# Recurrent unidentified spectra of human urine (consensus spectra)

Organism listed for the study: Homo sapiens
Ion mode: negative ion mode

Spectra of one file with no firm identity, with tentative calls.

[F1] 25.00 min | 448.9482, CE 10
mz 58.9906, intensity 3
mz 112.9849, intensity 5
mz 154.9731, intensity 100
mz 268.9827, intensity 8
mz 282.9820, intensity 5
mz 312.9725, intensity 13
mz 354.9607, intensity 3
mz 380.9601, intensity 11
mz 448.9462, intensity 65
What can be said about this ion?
Reads as salt cluster ion (C8H12O10F3Na2K2-).

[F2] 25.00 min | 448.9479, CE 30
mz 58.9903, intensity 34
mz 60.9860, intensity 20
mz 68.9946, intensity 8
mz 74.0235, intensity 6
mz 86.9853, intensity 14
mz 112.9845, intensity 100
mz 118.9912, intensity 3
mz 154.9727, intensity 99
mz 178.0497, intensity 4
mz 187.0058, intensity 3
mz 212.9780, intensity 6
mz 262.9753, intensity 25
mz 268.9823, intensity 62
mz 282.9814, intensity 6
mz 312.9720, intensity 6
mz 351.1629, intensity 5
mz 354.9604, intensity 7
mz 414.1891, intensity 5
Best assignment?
Reads as salt cluster ion (C8H12O10F3Na2K2-).

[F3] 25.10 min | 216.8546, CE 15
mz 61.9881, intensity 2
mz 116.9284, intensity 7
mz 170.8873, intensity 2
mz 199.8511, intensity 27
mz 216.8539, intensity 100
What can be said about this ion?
Reads as inorganic or metal-containing ion. This scan alone may not settle the call.

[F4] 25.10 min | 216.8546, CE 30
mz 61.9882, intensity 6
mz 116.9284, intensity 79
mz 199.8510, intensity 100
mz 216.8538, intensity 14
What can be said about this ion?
Reads as inorganic or metal-containing ion.

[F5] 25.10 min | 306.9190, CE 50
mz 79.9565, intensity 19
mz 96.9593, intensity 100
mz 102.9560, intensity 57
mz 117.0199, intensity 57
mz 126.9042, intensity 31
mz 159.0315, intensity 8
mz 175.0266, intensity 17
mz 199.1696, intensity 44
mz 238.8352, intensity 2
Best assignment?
Reads as inorganic or metal-containing ion. This scan alone may not settle the call.

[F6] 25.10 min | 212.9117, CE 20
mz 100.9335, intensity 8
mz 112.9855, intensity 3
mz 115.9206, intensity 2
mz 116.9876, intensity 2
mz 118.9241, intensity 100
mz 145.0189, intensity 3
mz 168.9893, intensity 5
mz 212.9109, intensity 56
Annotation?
Reads as inorganic or metal-containing ion.

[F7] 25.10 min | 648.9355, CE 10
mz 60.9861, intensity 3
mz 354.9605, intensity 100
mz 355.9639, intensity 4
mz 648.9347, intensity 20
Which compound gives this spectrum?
Reads as inorganic or metal-containing ion.

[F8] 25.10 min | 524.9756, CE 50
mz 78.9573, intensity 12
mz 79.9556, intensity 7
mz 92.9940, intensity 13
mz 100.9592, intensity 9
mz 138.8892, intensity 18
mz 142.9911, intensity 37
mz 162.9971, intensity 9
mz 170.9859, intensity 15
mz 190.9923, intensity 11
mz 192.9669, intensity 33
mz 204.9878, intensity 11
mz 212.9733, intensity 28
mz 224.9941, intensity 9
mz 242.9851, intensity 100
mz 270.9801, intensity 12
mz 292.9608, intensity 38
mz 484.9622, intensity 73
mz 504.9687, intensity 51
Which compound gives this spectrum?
Reads as inorganic or metal-containing ion.

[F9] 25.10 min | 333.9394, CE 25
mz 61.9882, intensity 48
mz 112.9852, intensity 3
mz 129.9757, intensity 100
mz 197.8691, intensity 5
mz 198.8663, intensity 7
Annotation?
Reads as salt cluster ion (C4H4NO11Na4-).

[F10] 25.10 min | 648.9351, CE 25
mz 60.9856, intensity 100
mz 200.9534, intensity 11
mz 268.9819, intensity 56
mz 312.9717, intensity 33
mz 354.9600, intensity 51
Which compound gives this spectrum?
Reads as inorganic or metal-containing ion.

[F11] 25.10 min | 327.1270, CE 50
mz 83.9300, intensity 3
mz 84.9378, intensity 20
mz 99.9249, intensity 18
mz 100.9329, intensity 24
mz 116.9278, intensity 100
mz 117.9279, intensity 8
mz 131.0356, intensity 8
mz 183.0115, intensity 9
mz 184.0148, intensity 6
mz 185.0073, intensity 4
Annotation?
Reads as iron adduct ion (FeC15H27O4-).

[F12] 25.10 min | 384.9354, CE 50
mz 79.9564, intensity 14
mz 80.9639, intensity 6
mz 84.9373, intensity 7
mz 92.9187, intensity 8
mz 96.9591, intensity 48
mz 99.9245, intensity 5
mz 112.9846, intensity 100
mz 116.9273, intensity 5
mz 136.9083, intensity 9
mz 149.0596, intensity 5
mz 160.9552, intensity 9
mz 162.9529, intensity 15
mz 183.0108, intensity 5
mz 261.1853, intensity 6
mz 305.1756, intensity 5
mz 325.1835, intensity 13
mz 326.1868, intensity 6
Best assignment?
Reads as salt cluster ion (C6O6F9Na2-). This scan alone may not settle the call.

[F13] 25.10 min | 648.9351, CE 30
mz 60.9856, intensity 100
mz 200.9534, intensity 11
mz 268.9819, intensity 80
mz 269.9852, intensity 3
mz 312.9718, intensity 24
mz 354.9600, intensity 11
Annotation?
Reads as inorganic or metal-containing ion.

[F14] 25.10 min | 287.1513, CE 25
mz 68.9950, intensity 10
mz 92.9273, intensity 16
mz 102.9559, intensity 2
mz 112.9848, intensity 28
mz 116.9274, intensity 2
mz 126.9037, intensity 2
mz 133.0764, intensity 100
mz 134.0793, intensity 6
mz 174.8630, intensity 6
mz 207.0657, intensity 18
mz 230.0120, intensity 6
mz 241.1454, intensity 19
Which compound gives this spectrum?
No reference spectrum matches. Formula candidates: C15H19N4O2- (score 0.10, explains 34%). Neutral losses: CH2O2 to 241.1454.

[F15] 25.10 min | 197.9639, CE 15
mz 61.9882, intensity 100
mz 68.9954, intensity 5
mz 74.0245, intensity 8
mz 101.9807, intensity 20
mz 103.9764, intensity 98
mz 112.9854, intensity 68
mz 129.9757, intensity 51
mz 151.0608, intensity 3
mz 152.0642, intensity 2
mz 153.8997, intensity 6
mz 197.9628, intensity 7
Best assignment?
Reads as salt cluster ion (C2NO5F3Na-).

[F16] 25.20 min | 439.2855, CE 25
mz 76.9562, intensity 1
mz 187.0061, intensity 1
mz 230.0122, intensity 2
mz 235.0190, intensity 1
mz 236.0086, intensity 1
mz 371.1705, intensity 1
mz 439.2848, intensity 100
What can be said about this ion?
Composition C28H39O4-; not identified further. This scan alone may not settle the call.

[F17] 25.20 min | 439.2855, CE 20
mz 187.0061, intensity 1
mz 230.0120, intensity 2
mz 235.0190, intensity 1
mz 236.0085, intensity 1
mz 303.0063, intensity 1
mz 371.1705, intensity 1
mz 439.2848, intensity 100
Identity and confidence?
Composition C28H39O4-; not identified further. This scan alone may not settle the call.

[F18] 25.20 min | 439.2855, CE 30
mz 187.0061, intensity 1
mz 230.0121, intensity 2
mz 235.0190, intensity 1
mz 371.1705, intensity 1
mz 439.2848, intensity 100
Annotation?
Composition C28H39O4-; not identified further. This scan alone may not settle the call.

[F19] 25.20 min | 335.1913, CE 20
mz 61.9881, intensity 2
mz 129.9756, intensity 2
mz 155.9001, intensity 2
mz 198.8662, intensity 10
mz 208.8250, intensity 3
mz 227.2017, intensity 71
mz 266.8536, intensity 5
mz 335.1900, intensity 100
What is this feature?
C16H31O5S-; most likely C16H32O5S as [M-H]-. No structure assigned. This scan alone may not settle the call.
Candidates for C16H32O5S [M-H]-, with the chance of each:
  2-tetradecanoyloxyethanesulfonic acid, CCCCCCCCCCCCCC(=O)OCCS(=O)(=O)O 0.41
  something else 0.59

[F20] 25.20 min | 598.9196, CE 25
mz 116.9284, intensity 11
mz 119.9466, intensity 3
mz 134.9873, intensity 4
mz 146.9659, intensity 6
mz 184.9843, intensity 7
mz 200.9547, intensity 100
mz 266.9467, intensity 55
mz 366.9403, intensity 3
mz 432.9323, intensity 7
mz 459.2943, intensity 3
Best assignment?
Reads as inorganic or metal-containing ion.

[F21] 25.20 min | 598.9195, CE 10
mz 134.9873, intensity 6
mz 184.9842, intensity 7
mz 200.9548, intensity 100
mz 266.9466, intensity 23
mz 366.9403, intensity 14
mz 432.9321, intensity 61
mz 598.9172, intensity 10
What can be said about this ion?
Reads as inorganic or metal-containing ion.

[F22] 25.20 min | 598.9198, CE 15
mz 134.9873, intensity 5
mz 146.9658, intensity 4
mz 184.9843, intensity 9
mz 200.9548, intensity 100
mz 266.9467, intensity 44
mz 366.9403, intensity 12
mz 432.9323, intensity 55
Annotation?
Reads as inorganic or metal-containing ion.

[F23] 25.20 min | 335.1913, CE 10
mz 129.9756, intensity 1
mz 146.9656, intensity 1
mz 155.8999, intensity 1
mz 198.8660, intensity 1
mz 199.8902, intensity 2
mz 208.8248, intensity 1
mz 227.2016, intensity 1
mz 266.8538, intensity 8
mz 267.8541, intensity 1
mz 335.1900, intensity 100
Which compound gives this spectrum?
Composition C16H31O5S-; not identified further. This scan alone may not settle the call.

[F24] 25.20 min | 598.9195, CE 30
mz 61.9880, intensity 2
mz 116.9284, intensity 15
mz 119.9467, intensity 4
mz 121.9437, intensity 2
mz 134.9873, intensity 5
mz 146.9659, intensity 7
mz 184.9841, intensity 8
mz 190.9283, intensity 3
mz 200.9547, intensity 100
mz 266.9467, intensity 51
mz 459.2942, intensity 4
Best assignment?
Reads as inorganic or metal-containing ion.

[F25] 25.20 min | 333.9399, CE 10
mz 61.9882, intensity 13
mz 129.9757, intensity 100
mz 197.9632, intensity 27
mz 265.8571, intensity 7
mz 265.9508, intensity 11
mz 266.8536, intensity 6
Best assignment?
Reads as salt cluster ion (C4H4NO11Na4-).
